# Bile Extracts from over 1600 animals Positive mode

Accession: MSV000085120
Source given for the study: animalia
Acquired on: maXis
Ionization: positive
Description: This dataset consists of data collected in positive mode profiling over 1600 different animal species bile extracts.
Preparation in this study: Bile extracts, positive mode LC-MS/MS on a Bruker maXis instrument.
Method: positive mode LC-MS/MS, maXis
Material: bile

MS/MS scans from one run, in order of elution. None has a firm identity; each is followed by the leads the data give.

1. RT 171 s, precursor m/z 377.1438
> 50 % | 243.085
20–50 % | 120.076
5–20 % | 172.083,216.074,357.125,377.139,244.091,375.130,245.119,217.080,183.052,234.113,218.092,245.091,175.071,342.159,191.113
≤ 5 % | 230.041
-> Likely Riboflavin, Cc1cc2nc3c(=O)[nH]c(=O)nc-3n(CC(O)C(O)C(O)CO)c2cc1C (C17H20N4O6, [M+H]+). Class: Pteridines and derivatives. Estimated probability 0.78.
Structure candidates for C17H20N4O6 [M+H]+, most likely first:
- Riboflavin, Cc1cc2nc3c(=O)[nH]c(=O)nc-3n(CC(O)C(O)C(O)CO)c2cc1C (0.78)
- Cc1cc2nc(-c3nnco3)c(=O)n(CC(O)C(O)C(O)CO)c2cc1C (0.06)
- Cc1cc2nc3c(=O)[nH]c(=O)[nH]c3nc2cc1CCC(O)C(O)C(O)CO (0.04)
- Cc1cc2nc3[nH]c(=O)n(CC(O)C(O)C(O)CO)c(=O)c3nc2cc1C (0.03)
- not listed (0.09)
Assigned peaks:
- 120.076 = C3H10N3O2+
- 172.083 = C10H10N3+
- 175.071 = C6H11N2O4+
- 183.052 = C11H7N2O+
- 191.113 = C6H15N4O3+
- 216.074 = C11H10N3O2+
- 377.139 = C17H21N4O6+ (precursor)

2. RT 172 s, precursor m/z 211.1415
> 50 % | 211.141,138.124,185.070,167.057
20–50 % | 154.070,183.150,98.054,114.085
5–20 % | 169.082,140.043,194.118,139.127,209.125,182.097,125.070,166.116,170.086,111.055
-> Ion formula C11H19N2O2+; adduct and structure open. A better scan would help confirm this. Much of the strong signal is not assigned to this ion.

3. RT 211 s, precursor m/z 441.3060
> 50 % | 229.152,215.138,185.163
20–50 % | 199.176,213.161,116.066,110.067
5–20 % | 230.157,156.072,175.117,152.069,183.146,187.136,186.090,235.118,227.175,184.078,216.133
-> Best ion formula, uncertain: C22H41N4O5+. A better scan would help confirm this. Estimated probability 0.77.
Assigned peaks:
- 152.069 = C8H10NO2+
- 175.117 = C6H15N4O2+
- 183.146 = C10H19N2O+
- 185.163 = C10H21N2O+
- 186.090 = C12H12NO+
- 199.176 = C11H23N2O+
- 213.161 = C16H21+
- 215.138 = C10H19N2O3+
- 216.133 = C9H18N3O3+
- 229.152 = C11H21N2O3+

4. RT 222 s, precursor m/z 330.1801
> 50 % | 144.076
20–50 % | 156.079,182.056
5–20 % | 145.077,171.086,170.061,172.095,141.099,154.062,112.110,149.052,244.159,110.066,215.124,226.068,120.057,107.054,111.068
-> Best ion formula, uncertain: C18H24N3O3+. Estimated probability 0.52.
Structure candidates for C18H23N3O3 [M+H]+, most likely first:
- CCC(C)C(NC(=O)N1CCc2c([nH]c3ccccc23)C1)C(=O)O (0.07)
- COC(=O)C(NC(=O)N1CCc2c([nH]c3ccccc23)C1)C(C)C (0.05)
- not listed (0.88)
Assigned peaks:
- 112.110 = C7H14N+
- 144.076 = C5H10N3O2+
- 154.062 = C11H8N+
- 156.079 = C11H10N+
- 172.095 = C8H14NO3+
- 182.056 = C7H8N3O3+

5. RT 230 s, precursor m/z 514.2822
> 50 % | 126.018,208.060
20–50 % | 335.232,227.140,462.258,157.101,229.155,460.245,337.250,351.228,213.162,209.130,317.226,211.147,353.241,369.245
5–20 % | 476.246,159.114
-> Ion C26H44NO7S+, likely [M+H]+ of C26H43NO7S; structure open. Class: Steroids and steroid derivatives. Estimated probability 0.76.
Assigned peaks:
- 126.018 = C5H4NO3+
- 157.101 = C12H13+
- 159.114 = C12H15+
- 209.130 = C16H17+
- 211.147 = C16H19+
- 213.162 = C16H21+
- 227.140 = C16H19O+
- 229.155 = C16H21O+
- 335.232 = C24H31O+
- 353.241 = C24H33O2+
- 460.245 = C26H38NO4S+ (3 H2O lost)

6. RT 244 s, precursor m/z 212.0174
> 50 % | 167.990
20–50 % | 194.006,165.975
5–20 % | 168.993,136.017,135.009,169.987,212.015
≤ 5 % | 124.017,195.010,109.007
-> Ion C9H10NOS2+, likely [M+H]+ of C9H9NOS2; structure open. A better scan would help confirm this. Estimated probability 0.91.
Structure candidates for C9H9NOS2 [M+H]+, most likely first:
- 2-(1,3-benzothiazol-2-ylsulfanyl)ethanol, OCCSc1nc2ccccc2s1 (0.27)
- 1-(1,3-benzothiazol-2-ylsulfanyl)ethanol, CC(O)Sc1nc2ccccc2s1 (0.07)
- not listed (0.66)
Assigned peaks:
- 165.975 = C7H4NS2+ (C2H6O lost)
- 167.990 = C7H6NS2+ (C2H4O lost)
- 194.006 = C9H8NS2+ (H2O lost)
- 212.015 = C9H10NOS2+ (precursor)

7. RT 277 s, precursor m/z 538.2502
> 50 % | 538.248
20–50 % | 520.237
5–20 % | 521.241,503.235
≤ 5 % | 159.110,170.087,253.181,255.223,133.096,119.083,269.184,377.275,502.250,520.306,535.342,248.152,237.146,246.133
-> Losses from the precursor: H2O to 520.237. Formula candidates: C27H37N3NaO7+ 0.15. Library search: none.

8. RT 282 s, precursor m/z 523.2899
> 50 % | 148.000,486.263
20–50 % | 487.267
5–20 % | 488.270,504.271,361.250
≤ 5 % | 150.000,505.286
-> [M+Na]+ of C26H45NO6S; probably Taurochenodeoxycholic acid, CC(CCC(=O)NCCS(=O)(=O)O)C1CCC2C3C(O)CC4CC(O)CCC4(C)C3CCC12C or a near isomer. The selected precursor is its M+1 isotope peak. Estimated probability 0.74.

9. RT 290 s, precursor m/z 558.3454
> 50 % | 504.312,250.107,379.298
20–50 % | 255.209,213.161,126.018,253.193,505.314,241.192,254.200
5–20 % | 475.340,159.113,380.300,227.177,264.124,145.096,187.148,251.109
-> [M+H]+ of C29H51NO7S; a weak lead is CC(CCCC(C)C1CCC2C3C(O)CC4CC(O)CCC4(C)C3CC(O)C12C)C(=O)NCCS(=O)(=O)O or something close to it. Class: Steroids and steroid derivatives. Estimated probability 0.52.
Structure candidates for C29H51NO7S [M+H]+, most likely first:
- CC(CCCC(C)C1CCC2C3C(O)CC4CC(O)CCC4(C)C3CC(O)C12C)C(=O)NCCS(=O)(=O)O (0.27)
- CC(CCCC(C)C1C(O)CC2C3C(O)CC4CC(O)CCC4(C)C3CCC21C)C(=O)NCCS(=O)(=O)O (in silico) (0.06)
- CC(CCCC(C)C1CCC2C3C(O)CC4CC(O)CC(O)C4(C)C3CCC12C)C(=O)NCCS(=O)(=O)O (0.05)
- not listed (0.62)
Assigned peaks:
- 126.018 = C5H4NO3+
- 213.161 = C16H21+
- 227.177 = C17H23+
- 241.192 = C18H25+
- 253.193 = C19H25+
- 264.124 = C11H22NO4S+
- 504.312 = C29H46NO4S+ (3 H2O lost)

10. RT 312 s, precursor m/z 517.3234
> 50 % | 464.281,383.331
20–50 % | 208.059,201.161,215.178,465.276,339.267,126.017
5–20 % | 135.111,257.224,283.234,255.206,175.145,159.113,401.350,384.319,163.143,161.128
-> Ion C27H49O7S+, likely [M+H]+ of C27H48O7S; structure open. Class: Steroids and steroid derivatives. A better scan would help confirm this. Estimated probability 0.83.
Structure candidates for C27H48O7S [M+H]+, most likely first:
- CC(CCCC(C)C1CCC2C3C(O)CC4CC(O)CCC4(C)C3CC(O)C12C)COS(=O)(=O)O (in silico) (0.12)
- not listed (0.88)
Assigned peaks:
- 175.145 = C13H19+
- 201.161 = C15H21+
- 255.206 = C19H27+
- 257.224 = C19H29+
- 383.331 = C24H47OS+

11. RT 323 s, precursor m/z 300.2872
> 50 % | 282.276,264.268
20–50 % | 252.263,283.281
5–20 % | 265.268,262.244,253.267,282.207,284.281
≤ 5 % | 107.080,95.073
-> Ion formula C18H38NO2+; adduct and structure open. A better scan would help confirm this. Estimated probability 0.94.
Assigned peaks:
- 252.263 = C17H34N+ (CH4O2 lost)
- 264.268 = C18H34N+ (2 H2O lost)
- 282.276 = C18H36NO+ (H2O lost)

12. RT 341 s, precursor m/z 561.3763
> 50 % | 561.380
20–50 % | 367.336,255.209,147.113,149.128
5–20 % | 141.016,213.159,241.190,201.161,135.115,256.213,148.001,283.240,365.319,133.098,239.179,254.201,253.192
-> Best ion formula, uncertain: C33H53O7+. Estimated probability 0.54.
Structure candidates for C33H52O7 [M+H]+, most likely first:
- Vitamin D3 glucosiduronate, C=C1CCC(OC2OC(C(=O)O)C(O)C(O)C2O)CC1=CC=C1CCCC2(C)C1CCC2C(C)CCCC(C)C (0.23)
- COC(=O)OCOC(=O)CCC(=O)OC1CCC2(C)C(=CCC3C2CCC2(C)C(CCCCC(C)C)CCC32)C1 (0.03)
- not listed (0.74)
Assigned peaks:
- 133.098 = C10H13+
- 135.115 = C10H15+
- 141.016 = C6H5O4+
- 201.161 = C15H21+
- 239.179 = C18H23+
- 241.190 = C18H25+
- 253.192 = C19H25+
- 255.209 = C19H27+
- 283.240 = C21H31+
- 365.319 = C27H41+
- 367.336 = C27H43+
- 561.380 = C33H53O7+ (precursor)

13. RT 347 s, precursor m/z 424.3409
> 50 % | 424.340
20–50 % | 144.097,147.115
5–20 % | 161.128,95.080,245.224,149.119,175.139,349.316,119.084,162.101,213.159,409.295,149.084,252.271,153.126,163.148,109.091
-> Best ion formula, uncertain: C25H46NO4+. A better scan would help confirm this.

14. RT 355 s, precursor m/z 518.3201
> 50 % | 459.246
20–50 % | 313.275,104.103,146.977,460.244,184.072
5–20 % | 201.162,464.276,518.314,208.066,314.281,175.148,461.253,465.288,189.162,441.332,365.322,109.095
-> A weak lead: LPC 16:0, C24H50NO7P, [M+Na]+. Estimated probability 0.66.
Assigned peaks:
- 175.148 = C13H19+
- 189.162 = C14H21+
- 441.332 = C22H50O6P+ (C2NNaO lost)
- 459.246 = C21H41NaO7P+ (C3H9N lost)
- 460.244 = C20H40NNaO7P+ (C4H10 lost)
- 518.314 = C24H50NNaO7P+ (precursor)

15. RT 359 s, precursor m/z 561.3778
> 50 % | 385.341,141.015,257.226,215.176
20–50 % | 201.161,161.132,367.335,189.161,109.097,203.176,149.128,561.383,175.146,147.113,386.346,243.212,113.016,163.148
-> Best ion formula, uncertain: C33H53O7+. Estimated probability 0.53.
Assigned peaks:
- 161.132 = C12H17+
- 163.148 = C12H19+
- 175.146 = C13H19+
- 189.161 = C14H21+
- 201.161 = C15H21+
- 203.176 = C15H23+
- 215.176 = C16H23+
- 257.226 = C19H29+
- 367.335 = C27H43+
- 385.341 = C27H45O+

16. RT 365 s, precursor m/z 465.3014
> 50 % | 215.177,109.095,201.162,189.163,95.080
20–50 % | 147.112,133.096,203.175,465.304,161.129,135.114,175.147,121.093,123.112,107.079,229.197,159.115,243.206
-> Ion C27H45O4S+, likely [M+H-2H2O]+ of C27H48O6S; structure open. Class: Steroids and steroid derivatives. Estimated probability 0.88.
Structure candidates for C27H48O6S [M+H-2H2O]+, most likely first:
- CC(C)C(CCC(C)C1CCC2C3C(O)CC4CC(O)CCC4(C)C3CCC12C)OS(=O)(=O)O (0.17)
- CC(CCCC(C)C1CCC2C3C(O)CC4CC(O)CCC4(C)C3CCC12C)COS(=O)(=O)O (in silico) (0.08)
- not listed (0.75)
Assigned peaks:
- 159.115 = C12H15+
- 161.129 = C12H17+
- 175.147 = C13H19+
- 189.163 = C14H21+
- 201.162 = C15H21+
- 203.175 = C15H23+
- 215.177 = C16H23+
- 229.197 = C14H29S+
- 243.206 = C18H27+

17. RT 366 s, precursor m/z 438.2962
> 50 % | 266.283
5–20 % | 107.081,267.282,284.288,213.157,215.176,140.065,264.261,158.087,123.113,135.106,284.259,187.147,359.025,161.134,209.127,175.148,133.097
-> Likely the lipid LPE O-16:1 (C21H44NO6P, [M+H]+). A better scan would help confirm this. Estimated probability 0.86.
Assigned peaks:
- 175.148 = C13H19+
- 187.147 = C14H19+
- 209.127 = C9H22O3P+
- 215.176 = C16H23+
- 266.283 = C18H36N+

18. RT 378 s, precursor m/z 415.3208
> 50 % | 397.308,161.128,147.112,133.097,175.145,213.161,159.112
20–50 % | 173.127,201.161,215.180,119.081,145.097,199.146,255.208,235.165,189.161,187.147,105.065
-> Ion formula C27H43O3+; adduct and structure open. A better scan would help confirm this.

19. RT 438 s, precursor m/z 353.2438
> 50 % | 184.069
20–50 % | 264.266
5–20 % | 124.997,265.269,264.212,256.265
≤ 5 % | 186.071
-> Best ion formula, uncertain: C24H33O2+. A better scan would help confirm this. Much of the strong signal is not assigned to this ion.

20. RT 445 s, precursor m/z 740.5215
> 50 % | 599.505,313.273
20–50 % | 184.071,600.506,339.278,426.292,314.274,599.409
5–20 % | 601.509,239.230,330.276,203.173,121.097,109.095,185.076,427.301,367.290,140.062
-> Ion formula C41H75NO8P+; adduct and structure open. Class: Glycerophospholipids. Estimated probability 0.99.
Assigned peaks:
- 184.071 = C5H15NO4P+
- 330.276 = C22H36NO+
- 367.290 = C19H44O4P+
- 426.292 = C20H45NO6P+

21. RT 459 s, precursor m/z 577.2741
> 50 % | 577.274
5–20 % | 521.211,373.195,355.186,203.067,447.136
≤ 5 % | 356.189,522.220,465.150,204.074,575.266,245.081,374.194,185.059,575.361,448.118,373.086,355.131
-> Ion C32H42NaO8+, likely [M+Na]+ of C32H42O8; structure open. Estimated probability 0.90.
Assigned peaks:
- 185.059 = C12H9O2+
- 447.136 = C24H24NaO7+
- 465.150 = C24H26NaO8+
- 521.211 = C28H34NaO8+ (C4H8 lost)
- 577.274 = C32H42NaO8+ (precursor)

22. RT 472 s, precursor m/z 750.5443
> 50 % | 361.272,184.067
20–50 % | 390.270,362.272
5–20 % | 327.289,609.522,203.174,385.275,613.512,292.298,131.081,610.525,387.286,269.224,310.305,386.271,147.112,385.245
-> Likely the lipid PE O-38:6 (C43H76NO7P, [M+H]+). Estimated probability 0.84.
Assigned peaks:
- 269.224 = C20H29+
- 292.298 = C20H38N+
- 310.305 = C20H40NO+
- 361.272 = C23H37O3+
- 387.286 = C25H39O3+
- 390.270 = C20H41NO4P+
- 609.522 = C41H69O3+
- 610.525 = C37H73NO3P+
- 613.512 = C40H69O4+

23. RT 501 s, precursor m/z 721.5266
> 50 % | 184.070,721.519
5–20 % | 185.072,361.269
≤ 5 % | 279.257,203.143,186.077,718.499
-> A weak lead: SM 36:6;O2, C41H73N2O6P, [M+H]+. Estimated probability 0.68.
Assigned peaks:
- 184.070 = C5H15NO4P+
- 721.519 = C41H74N2O6P+ (precursor)

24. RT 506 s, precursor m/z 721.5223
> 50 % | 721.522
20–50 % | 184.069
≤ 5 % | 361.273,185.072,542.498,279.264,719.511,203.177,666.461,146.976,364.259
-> A weak lead: SM 36:6;O2, C41H73N2O6P, [M+H]+. A better scan would help confirm this. Estimated probability 0.65.
Assigned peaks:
- 184.069 = C5H15NO4P+
- 279.264 = C19H35O+
- 721.522 = C41H74N2O6P+ (precursor)

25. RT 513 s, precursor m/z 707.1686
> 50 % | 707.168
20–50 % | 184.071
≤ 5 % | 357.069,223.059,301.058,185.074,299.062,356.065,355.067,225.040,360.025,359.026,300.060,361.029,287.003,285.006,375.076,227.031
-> Reads as siloxane background ion. A better scan would help confirm this. Estimated probability 0.92.
